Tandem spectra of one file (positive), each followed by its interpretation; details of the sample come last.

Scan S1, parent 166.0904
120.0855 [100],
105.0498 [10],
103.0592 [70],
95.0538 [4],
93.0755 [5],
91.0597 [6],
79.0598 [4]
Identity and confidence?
Precursor loses CH2O2 to 120.0855. Candidate ion formulas, none certain: C6H16NO2S+ 0.64. If right, neutral C6H15NO2S, [M+H]+. Under C6H16NO2S+: main product ions: 120.0855 C5H14NS+, 103.0592 C5H11S+. Eluted at 0.5 min.

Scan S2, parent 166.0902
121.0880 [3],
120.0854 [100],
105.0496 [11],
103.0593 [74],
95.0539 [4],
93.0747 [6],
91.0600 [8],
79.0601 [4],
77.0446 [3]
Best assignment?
Precursor loses CH2O2 to 120.0854. Candidate ion formulas, none certain: C6H16NO2S+ 0.68. If right, neutral C6H15NO2S, [M+H]+. Under C6H16NO2S+: assigned ions: 120.0854 C5H14NS+, 103.0593 C5H11S+. Eluted at 0.5 min.

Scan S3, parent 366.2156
269.1152 [5],
253.1312 [15],
251.1526 [30] <C12H19N4O2+>,
249.0913 [4],
235.1235 [31] <C16H15N2+>,
234.1273 [38],
233.0924 [3],
223.1582 [28],
190.1368 [6],
178.1370 [21],
176.0694 [8],
167.0675 [5],
166.0644 [56] <C12H8N+>,
156.0802 [9] <C11H10N+>,
147.1170 [5] <C11H15+>,
138.0708 [7],
130.0906 [4],
116.0767 [5],
111.0787 [8],
110.0760 [100],
86.1023 [6]
Annotation?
C17H28N5O4+; most likely C17H27N5O4 as [M+H]+. No structure assigned. This scan alone may not settle the call. Estimated probability 0.91. Eluted at 0.6 min.
Ranked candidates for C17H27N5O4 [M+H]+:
CC(C)CC(N)C(=O)NC(Cc1cnc[nH]1)C(=O)N1CCCC1C(=O)O, p=42%
CCC(C)C(N)C(=O)NC(Cc1cnc[nH]1)C(=O)N1CCCC1C(=O)O, p=10%
not listed, p=48%

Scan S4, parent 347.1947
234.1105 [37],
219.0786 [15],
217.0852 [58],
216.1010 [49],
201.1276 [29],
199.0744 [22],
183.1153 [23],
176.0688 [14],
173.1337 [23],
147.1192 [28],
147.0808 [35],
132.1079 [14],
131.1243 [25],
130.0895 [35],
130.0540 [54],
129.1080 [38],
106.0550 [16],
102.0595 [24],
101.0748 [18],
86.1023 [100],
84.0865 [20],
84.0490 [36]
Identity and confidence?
C14H27N4O6+; most likely C14H26N4O6 as [M+H]+. No structure assigned. Eluted at 0.6 min.

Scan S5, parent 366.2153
253.1316 [12],
252.1553 [5],
251.1531 [30] <C12H19N4O2+>,
235.1232 [31] <C16H15N2+>,
234.1267 [29],
223.1604 [17],
219.0729 [4],
191.0810 [4],
190.1375 [6],
179.1402 [4],
178.1377 [16],
176.0692 [5],
167.0672 [4],
166.0649 [50] <C12H8N+>,
156.0812 [16] <C11H10N+>,
147.1185 [5] <C11H15+>,
138.0699 [7],
120.0858 [7],
111.0787 [6],
110.0759 [100],
95.0658 [5],
86.1017 [10]
Annotation?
C17H28N5O4+; most likely C17H27N5O4 as [M+H]+. No structure assigned. This scan alone may not settle the call. Estimated probability 0.87. Eluted at 0.6 min.
Ranked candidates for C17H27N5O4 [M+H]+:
CC(C)CC(N)C(=O)NC(Cc1cnc[nH]1)C(=O)N1CCCC1C(=O)O, p=38%
CCC(C)C(N)C(=O)NC(Cc1cnc[nH]1)C(=O)N1CCCC1C(=O)O, p=9%
not listed, p=53%

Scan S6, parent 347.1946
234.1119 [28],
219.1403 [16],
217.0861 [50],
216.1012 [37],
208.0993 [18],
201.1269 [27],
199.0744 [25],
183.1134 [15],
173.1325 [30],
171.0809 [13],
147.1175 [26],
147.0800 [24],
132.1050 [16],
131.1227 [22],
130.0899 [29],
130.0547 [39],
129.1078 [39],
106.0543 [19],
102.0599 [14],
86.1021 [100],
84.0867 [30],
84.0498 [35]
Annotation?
Ion formula probably C14H27N4O6+. This scan alone may not settle the call. Much of the strong signal is not assigned to this ion. Eluted at 0.6 min.

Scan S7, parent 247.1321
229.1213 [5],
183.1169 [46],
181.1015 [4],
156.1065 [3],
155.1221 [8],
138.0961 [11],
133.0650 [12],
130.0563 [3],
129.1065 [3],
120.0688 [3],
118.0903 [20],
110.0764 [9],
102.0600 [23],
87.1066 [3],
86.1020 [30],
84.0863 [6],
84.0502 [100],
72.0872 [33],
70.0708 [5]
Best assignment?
Ion formula probably C15H19O3+. This spectrum alone may not be enough to confirm it. Much of the strong signal is not assigned to this ion. Eluted at 0.6 min.

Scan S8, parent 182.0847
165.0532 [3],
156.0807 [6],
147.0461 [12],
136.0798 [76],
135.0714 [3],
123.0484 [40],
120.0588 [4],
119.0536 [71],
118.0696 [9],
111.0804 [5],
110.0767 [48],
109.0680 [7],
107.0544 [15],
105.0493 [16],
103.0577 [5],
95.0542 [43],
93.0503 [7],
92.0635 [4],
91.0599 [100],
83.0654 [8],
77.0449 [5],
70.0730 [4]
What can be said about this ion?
Precursor loses H2O + NH3 to 147.0461, CH2O2 to 136.0798. Eluted at 0.6 min.

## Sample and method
Sample origin: Staphylococcus aureus
Acquired on: maXis
Preparation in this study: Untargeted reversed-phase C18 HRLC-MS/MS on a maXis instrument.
Method: RP-C18 untargeted LC-MS/MS, maXis
Medium: RPMI
Dataset: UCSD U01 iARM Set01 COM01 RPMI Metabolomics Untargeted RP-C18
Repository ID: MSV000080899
